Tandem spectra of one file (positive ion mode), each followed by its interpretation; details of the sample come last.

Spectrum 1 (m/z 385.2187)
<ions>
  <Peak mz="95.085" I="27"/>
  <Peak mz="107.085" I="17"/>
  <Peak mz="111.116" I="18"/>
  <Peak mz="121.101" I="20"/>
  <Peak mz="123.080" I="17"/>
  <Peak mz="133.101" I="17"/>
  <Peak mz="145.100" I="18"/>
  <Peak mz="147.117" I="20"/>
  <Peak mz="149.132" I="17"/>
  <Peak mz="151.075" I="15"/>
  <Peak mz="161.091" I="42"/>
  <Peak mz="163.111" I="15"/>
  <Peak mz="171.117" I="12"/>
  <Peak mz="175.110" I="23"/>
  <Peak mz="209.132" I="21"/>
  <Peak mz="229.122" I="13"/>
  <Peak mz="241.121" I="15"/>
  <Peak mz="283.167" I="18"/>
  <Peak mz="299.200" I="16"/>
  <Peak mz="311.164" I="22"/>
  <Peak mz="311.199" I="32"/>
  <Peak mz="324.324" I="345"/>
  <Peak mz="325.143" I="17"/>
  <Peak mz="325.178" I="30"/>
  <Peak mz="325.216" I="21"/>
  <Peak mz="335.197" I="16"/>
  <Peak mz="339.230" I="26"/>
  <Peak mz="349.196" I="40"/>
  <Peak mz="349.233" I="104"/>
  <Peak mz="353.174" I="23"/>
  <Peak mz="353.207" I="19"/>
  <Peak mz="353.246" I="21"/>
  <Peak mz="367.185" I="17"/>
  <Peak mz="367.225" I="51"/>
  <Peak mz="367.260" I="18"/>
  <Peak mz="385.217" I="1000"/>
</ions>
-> Best ion formula, uncertain: C18H34NaO7+. This ion alone may not settle the call. Elutes at 562 s.

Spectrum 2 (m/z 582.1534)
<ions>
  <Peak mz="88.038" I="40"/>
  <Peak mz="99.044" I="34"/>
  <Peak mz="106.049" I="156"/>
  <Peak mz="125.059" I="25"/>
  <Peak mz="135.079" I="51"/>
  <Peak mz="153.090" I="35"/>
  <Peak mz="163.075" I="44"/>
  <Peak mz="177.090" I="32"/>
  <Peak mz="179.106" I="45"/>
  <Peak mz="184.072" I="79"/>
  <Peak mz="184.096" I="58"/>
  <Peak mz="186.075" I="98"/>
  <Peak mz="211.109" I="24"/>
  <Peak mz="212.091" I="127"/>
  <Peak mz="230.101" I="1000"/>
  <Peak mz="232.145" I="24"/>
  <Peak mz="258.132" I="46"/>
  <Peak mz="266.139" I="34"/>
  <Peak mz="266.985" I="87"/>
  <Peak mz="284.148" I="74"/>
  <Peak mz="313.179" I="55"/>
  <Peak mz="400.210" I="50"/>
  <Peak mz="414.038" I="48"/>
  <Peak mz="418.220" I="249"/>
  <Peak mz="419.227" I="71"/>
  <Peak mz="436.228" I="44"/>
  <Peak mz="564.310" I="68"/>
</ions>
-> By mass alone: 135.079 C9H11O+, 106.049 C3H8NO3+. Elutes at 381 s.

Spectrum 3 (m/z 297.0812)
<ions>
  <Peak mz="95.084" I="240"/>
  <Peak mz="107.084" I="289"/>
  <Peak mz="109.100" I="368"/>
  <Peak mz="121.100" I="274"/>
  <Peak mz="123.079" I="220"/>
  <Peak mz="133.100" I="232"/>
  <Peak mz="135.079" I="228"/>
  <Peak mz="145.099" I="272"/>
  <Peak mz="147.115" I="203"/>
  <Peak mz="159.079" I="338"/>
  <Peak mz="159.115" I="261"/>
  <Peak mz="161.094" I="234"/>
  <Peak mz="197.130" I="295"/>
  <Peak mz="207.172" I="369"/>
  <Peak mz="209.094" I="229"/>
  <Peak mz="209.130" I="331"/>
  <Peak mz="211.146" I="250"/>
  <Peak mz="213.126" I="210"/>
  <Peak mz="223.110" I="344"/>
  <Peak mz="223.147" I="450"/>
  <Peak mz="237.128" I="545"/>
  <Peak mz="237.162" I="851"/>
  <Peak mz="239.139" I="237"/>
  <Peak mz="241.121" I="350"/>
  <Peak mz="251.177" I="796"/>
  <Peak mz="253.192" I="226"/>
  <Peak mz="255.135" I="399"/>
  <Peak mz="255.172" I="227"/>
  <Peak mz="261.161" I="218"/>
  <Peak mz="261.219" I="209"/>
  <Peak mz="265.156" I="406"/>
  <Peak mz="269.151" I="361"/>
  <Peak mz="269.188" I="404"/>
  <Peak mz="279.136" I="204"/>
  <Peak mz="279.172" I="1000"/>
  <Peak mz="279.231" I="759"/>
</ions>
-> Unknown. Elutes at 580 s.

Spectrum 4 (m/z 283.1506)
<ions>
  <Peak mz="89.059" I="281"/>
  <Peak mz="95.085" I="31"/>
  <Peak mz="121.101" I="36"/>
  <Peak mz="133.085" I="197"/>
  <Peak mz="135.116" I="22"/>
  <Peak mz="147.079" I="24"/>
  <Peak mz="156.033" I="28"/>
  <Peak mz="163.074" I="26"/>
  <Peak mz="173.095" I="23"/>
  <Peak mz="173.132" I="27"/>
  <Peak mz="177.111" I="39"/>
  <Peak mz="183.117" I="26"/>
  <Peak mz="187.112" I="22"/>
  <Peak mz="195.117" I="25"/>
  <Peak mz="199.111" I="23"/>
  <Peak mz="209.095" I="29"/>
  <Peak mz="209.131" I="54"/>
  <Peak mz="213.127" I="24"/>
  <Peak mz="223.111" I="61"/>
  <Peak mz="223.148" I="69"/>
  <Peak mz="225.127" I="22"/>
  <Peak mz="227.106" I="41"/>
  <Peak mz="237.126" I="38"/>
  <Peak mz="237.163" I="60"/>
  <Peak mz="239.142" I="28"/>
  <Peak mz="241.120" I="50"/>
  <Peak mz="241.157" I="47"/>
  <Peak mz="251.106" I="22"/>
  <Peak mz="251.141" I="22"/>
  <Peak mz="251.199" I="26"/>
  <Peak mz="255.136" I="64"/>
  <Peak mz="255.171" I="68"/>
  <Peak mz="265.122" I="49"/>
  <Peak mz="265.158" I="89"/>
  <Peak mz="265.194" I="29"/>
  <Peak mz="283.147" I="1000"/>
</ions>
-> Best ion formula, uncertain: C13H24NaO5+. This spectrum alone may not be enough to confirm it. Elutes at 540 s.

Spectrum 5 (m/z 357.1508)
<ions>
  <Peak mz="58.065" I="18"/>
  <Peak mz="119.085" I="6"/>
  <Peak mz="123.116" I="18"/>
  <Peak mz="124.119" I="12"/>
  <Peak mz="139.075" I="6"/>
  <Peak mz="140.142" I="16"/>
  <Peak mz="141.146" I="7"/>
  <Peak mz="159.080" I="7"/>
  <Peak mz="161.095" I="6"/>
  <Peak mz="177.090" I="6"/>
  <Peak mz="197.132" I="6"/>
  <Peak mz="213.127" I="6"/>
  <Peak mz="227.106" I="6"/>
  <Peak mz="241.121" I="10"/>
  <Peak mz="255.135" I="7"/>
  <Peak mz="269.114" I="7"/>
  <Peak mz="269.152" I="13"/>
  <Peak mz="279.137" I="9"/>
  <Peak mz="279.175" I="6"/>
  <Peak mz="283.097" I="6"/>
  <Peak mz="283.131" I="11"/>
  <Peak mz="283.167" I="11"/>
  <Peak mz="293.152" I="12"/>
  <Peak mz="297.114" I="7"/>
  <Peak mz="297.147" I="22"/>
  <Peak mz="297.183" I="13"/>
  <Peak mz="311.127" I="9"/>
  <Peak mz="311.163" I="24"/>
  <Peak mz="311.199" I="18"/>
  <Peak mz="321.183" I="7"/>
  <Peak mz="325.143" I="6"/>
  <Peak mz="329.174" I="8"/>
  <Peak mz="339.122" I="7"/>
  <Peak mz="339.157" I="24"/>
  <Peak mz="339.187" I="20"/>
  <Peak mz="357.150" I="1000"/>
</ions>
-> By mass alone: 140.142 C9H18N+, 139.075 C8H11O2+, 123.116 C9H15+, 58.065 C3H8N+. Elutes at 388 s.

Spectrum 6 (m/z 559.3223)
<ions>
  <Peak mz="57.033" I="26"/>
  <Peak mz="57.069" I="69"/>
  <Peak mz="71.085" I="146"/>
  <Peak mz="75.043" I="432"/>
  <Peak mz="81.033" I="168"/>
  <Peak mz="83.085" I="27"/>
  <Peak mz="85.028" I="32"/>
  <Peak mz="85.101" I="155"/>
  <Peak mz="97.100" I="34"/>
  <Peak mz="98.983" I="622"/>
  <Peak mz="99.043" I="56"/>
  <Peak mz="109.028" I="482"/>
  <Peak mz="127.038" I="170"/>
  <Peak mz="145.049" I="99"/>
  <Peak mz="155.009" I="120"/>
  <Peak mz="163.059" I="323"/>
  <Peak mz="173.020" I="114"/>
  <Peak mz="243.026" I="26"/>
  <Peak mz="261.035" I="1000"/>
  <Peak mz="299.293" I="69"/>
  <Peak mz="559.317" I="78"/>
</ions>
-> A weak lead: LPI O-16:0, C25H51O11P, [M+H]+. Estimated probability 0.66. Elutes at 595 s.
Annotated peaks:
m/z 559.317 C25H52O11P+ (precursor)
m/z 299.293 C19H39O2+
m/z 261.035 C6H14O9P+
m/z 173.020 C3H10O6P+
m/z 163.059 C6H11O5+
m/z 155.009 C3H8O5P+
m/z 145.049 C6H9O4+
m/z 127.038 C6H7O3+
m/z 109.028 C6H5O2+
m/z 99.043 C5H7O2+
m/z 98.983 H4O4P+
m/z 85.101 C6H13+
m/z 81.033 C5H5O+
m/z 75.043 C3H7O2+
m/z 71.085 C5H11+
m/z 57.069 C4H9+

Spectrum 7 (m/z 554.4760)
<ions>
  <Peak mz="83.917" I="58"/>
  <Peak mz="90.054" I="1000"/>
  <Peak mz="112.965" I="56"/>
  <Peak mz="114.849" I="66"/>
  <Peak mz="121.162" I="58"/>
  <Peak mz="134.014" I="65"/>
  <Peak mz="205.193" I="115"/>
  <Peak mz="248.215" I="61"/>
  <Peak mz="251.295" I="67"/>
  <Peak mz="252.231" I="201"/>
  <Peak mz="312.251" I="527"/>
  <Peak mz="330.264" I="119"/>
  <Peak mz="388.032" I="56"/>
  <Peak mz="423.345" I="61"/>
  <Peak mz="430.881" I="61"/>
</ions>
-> Best ion formula, uncertain: C33H64NO5+. Estimated probability 0.70. Elutes at 793 s.
Annotated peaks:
m/z 423.345 C26H47O4+
m/z 312.251 C18H34NO3+
m/z 252.231 C16H30NO+
m/z 205.193 C15H25+
m/z 90.054 C3H8NO2+
Candidates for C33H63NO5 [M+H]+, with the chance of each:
Topostin B-553, CCCCCCCCCCCCCC(CC(=O)NCC(=O)O)OC(=O)CCCCCCCCCCCC(C)C 0.34
none of these 0.66

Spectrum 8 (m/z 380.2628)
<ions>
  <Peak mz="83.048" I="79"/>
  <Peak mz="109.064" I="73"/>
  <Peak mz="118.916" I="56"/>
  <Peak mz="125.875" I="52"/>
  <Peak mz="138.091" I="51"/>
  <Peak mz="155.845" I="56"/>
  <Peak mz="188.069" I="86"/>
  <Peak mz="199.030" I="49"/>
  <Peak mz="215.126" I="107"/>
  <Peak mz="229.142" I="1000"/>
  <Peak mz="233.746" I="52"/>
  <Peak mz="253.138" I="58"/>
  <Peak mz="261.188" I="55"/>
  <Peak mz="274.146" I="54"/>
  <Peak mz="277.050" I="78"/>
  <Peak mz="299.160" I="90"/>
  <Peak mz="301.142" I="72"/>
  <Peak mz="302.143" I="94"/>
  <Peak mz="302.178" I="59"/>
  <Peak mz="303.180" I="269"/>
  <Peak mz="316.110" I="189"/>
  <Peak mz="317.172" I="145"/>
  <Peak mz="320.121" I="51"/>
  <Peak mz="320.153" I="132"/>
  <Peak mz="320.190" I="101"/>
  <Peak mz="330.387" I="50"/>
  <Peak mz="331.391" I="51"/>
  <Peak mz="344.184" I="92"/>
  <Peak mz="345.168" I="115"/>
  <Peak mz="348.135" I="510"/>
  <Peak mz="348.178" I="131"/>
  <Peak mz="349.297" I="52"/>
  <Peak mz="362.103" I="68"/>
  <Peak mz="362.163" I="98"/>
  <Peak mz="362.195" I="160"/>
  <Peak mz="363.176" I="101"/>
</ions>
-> By mass alone: 138.091 C8H12NO+, 109.064 C7H9O+, 83.048 C5H7O+. Elutes at 399 s.

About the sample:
Source given for the study: environmental samples
Instrument: LTQ Orbitrap Elite
Study design: Coastal water and aerosol samples were collected near a sewage-polluted river mouth and at a reference site to test whether coastal water pollution transfers to air in sea spray aerosol. Non-targeted LC-MS/MS was used to find chemical links between polluted water and aerosol.
Material: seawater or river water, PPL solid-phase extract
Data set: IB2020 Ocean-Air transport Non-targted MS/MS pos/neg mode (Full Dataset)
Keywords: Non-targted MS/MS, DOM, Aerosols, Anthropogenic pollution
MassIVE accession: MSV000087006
